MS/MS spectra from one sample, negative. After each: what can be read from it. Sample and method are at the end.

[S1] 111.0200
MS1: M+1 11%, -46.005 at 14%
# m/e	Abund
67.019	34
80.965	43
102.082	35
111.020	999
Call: Composition C4H3N2O2-; not identified further. Elutes at 764 s. Energy setting: 40.

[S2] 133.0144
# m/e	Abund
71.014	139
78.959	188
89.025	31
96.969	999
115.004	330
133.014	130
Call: Composition C4H5O5-; not identified further. Much of the strong signal is not assigned to this ion. The spectrum may be mixed. Elutes at 768 s. Energy setting: 40.

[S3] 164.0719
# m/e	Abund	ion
72.009	342	C2H2NO2- (loss of C7H8)
80.966	156
84.965	140
121.029	999	C7H5O2- (loss of C2H5N)
147.045	910	C9H7O2- (loss of NH3)
148.990	134
164.071	475	precursor
Call: [M-H]- of C9H11NO2; best candidate, uncertain: Phenylalanine, NC(Cc1ccccc1)C(=O)O. Elutes at 768 s. Energy setting: 40.
Structure candidates for C9H11NO2 [M-H]-, most likely first: 0.54 Phenylalanine, NC(Cc1ccccc1)C(=O)O; 0.46 something else

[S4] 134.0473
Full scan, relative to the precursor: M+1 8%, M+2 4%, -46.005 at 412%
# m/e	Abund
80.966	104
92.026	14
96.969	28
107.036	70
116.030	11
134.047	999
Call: Composition C5H4N5-; not identified further. Elutes at 774 s. Energy setting: 40.

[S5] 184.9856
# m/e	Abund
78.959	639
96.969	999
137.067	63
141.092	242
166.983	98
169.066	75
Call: Reads as inorganic or metal-containing ion. Elutes at 779 s. Energy setting: 40.

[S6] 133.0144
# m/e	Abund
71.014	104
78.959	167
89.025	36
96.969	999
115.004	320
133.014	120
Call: Composition C4H5O5-; not identified further. Much of the strong signal is not assigned to this ion. The spectrum may be mixed. Elutes at 780 s. Energy setting: 40.

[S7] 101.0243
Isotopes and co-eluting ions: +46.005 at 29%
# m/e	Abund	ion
56.996	204
57.034	562	C3H5O- (loss of CO2)
57.968	197
59.014	474	C2H3O2- (loss of C2H2O)
60.017	232
82.968	209
101.024	999	precursor
Call: Composition C4H5O3-; not identified further. This scan alone may not settle the call. Elutes at 781 s. Energy setting: 40.

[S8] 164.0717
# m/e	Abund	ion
50.046	97
72.009	191	C2H2NO2- (loss of C7H8)
81.092	115
121.029	999	C7H5O2- (loss of C2H5N)
134.066	119
147.045	940	C9H7O2- (loss of NH3)
164.072	560	precursor
Call: [M-H]- of C9H11NO2; best candidate, uncertain: Phenylalanine, NC(Cc1ccccc1)C(=O)O. Elutes at 781 s. Energy setting: 40.
Structure candidates for C9H11NO2 [M-H]-, most likely first: 0.54 Phenylalanine, NC(Cc1ccccc1)C(=O)O; 0.46 something else

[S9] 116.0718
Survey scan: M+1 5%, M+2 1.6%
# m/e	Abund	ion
59.014	11	C2H3O2- (loss of C3H7N)
72.046	23	C3H6NO- (loss of C2H4O)
73.030	25	C3H5O2- (loss of C2H5N)
74.025	58	C2H4NO2- (loss of C3H6)
82.113	15
89.015	27
98.120	12
116.072	999	precursor
Call: Composition C5H10NO2-; not identified further. This scan alone may not settle the call. Elutes at 784 s. Energy setting: 40.

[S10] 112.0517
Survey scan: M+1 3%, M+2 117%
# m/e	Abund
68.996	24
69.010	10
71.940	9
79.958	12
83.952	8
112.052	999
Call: Tentative composition C4H6N3O-. Elutes at 786 s. Energy setting: 40.

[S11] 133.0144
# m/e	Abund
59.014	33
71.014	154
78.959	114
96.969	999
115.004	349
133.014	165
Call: Composition C4H5O5-; not identified further. Much of the strong signal is not assigned to this ion. The spectrum may be mixed. Elutes at 793 s. Energy setting: 40.

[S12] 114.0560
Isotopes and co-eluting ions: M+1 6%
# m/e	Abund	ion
54.060	7
59.083	7
66.035	16	C4H4N- (loss of CH4O2)
70.066	8	C4H8N- (loss of CO2)
75.916	7
114.056	999	precursor
Call: Likely formula C5H9NO2 ([M-H]-, ion C5H8NO2-). Elutes at 797 s. Energy setting: 40.
Structure candidates for C5H9NO2 [M-H]-, most likely first: 0.06 norcoronamic acid, CC1CC1(N)C(=O)O; 0.04 [(E)-but-2-en-2-yl]carbamic acid, CC=C(C)NC(=O)O; 0.04 4-amino-2-methylenebutanoic acid, C=C(CCN)C(=O)O; 0.04 N-Allylglycine, C=CCNCC(=O)O; 0.82 something else

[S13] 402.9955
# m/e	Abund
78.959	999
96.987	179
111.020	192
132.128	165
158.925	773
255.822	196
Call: Likely Uridine 5'-diphosphate, O=c1ccn(C2OC(COP(=O)(O)OP(=O)(O)O)C(O)C2O)c(=O)[nH]1 (C9H14N2O12P2, [M-H]-). Much of the strong signal is not assigned to this ion. Elutes at 797 s. Energy setting: 40.

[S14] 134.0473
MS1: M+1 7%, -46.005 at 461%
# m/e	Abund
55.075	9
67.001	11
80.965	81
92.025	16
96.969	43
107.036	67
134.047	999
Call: Composition C5H4N5-; not identified further. Elutes at 799 s. Energy setting: 40.

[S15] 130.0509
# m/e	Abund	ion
88.041	999	C3H6NO2- (loss of C2H2O)
100.865	133
130.051	436	precursor
Call: Composition C5H8NO3-; not identified further. This scan alone may not settle the call. The spectrum may be mixed. Elutes at 803 s. Energy setting: 40.

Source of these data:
Sample origin: Homo sapiens
Acquired on: Thermo Q Exactive Plus Orbitrap
Study design: Metabolomics of myeloid cells isolated from glioblastoma patients, comparing tumor-infiltrating cells with peripheral blood cells. The study examines the creatine pathway in tumor-associated myeloid cells.
Material: peripheral blood myeloid cells
Clinical group: glioblastoma
This injection: chromatography: HILIC; Water''s Xbridge amide (100 x 3mm, 3.5 um); treatment: PBMC
Data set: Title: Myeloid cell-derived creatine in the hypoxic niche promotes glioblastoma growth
